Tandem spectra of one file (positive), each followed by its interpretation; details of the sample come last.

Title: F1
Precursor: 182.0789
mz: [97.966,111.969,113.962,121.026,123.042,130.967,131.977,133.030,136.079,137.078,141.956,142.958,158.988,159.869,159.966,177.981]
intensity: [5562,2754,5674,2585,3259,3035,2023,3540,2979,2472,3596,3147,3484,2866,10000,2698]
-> Reads as inorganic or metal-containing ion. This scan alone may not settle the call. Observed at 0.9 min.

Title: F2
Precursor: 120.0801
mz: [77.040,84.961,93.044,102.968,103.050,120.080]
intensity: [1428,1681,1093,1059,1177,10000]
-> Best ion formula, uncertain: C8H10N+. Observed at 0.8 min.

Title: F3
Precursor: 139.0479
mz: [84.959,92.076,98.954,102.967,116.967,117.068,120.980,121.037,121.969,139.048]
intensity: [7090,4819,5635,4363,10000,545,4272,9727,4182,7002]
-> Reads as inorganic or metal-containing ion. This scan alone may not settle the call. Observed at 0.9 min.

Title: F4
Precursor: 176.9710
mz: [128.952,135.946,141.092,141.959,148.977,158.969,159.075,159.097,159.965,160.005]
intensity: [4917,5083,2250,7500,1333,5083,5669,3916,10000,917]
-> Best ion formula, uncertain: CH7O6P2+. Much of the strong signal is not assigned to this ion. Observed at 0.9 min.

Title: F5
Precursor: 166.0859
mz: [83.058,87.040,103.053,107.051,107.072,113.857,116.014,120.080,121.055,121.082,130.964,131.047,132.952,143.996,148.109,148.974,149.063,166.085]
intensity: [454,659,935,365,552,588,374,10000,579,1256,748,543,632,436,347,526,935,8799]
annotation: [null,null,"C8H7+",null,null,null,null,"C8H10N+",null,null,null,null,null,null,null,null,null,"C9H12NO2+ precursor"]
-> Ion C9H12NO2+, likely [M+H]+ of C9H11NO2; structure open. This scan alone may not settle the call. Observed at 0.8 min.
Candidates, with the chance of each: Phenylalanine, NC(Cc1ccccc1)C(=O)O as [M+H]+: 0.08; Cinnamic acid, O=C(O)C=Cc1ccccc1 as [M+NH4]+: 0.03; not listed: 0.89

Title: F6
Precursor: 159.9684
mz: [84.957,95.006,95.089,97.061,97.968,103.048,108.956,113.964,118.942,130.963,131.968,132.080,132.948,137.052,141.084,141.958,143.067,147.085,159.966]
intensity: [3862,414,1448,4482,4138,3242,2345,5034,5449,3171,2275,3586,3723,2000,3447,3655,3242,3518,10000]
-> Mass differences fit H2O to 141.958, CH2O2 to 113.964. Formula: undetermined. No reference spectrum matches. Observed at 1.4 min.

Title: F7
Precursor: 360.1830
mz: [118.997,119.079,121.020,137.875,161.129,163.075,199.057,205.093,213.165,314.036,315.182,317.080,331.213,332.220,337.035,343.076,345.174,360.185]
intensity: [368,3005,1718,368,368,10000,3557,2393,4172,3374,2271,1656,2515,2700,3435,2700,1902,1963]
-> Best ion formula, uncertain: C20H26NO5+. This scan alone may not settle the call. Observed at 1.4 min.

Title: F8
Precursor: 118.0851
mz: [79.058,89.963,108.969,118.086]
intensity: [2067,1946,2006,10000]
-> Best ion formula, uncertain: C5H12NO2+. This scan alone may not settle the call. Observed at 1.2 min.

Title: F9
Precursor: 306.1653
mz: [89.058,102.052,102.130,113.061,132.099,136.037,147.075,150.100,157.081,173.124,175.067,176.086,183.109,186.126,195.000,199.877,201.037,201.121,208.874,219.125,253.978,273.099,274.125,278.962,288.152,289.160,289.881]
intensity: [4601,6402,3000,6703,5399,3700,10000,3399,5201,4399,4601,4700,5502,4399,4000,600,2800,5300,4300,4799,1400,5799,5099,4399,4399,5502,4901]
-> Mass differences fit H2O to 288.152. Small ions: 113.061 C6H9O2+, 89.058 C4H9O2+. Possible markers: 89.058 (polyethylene glycol unit). Formula: undetermined. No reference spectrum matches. Observed at 0.9 min.

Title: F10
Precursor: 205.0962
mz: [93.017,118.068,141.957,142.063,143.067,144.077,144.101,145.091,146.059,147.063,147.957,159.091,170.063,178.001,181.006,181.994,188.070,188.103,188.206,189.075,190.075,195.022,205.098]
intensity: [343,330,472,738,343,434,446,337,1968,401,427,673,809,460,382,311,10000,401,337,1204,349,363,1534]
annotation: [null,null,null,null,null,null,null,null,"C9H8NO+",null,null,"C10H11N2+ tryptophan immonium",null,null,null,null,"C11H10NO2+",null,null,null,null,null,"C11H13N2O2+ precursor"]
-> Likely Tryptophan, NC(Cc1c[nH]c2ccccc12)C(=O)O (C11H12N2O2, [M+H]+). Class: Indoles and derivatives. This scan alone may not settle the call. Observed at 1.1 min.
Candidates for C11H12N2O2 [M+H]+, with the chance of each: Tryptophan, NC(Cc1c[nH]c2ccccc12)C(=O)O: 0.87; not listed: 0.13

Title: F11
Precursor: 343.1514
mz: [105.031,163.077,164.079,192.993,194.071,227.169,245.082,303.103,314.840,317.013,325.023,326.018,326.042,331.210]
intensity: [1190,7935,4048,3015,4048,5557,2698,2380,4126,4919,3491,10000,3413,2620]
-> Best ion formula, uncertain: C20H23O5+. This scan alone may not settle the call. Much of the strong signal is not assigned to this ion. Observed at 1.0 min.

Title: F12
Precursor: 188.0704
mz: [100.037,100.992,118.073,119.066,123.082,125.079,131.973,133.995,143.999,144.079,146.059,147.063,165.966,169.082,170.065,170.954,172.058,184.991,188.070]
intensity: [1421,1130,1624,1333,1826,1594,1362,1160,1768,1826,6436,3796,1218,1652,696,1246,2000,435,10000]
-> Ion formula C11H10NO2+; adduct and structure open. Much of the strong signal is not assigned to this ion. Observed at 1.1 min.

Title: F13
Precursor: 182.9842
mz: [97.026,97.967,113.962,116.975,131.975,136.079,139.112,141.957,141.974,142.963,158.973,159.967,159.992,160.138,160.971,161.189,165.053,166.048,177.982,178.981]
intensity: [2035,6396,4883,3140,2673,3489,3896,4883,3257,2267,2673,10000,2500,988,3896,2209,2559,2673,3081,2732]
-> Reads as inorganic or metal-containing ion. This scan alone may not settle the call. Observed at 0.8 min.

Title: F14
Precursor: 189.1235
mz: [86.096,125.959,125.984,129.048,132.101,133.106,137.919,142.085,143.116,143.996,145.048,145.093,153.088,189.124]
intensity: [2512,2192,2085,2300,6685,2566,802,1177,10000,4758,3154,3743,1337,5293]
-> Ion C8H17N2O3+, likely [M+H]+ of C8H16N2O3; structure open. Observed at 1.0 min.

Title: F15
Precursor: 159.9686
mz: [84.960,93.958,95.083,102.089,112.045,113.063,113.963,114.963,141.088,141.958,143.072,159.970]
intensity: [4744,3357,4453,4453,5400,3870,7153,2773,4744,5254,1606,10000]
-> Best ion formula, uncertain: C4H2NO4S+. This scan alone may not settle the call. Much of the strong signal is not assigned to this ion. Observed at 1.0 min.

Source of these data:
Species: Homo sapiens
Mass spectrometer: maXis
Study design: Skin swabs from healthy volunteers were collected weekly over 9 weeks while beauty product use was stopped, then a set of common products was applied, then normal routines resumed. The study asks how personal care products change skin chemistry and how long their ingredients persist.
Sample: clinical group: healthy; time: week 8; treatment: personal products resumed; material: skin swab, Foot; method: C18 positive ESI, maXis Q-TOF
Data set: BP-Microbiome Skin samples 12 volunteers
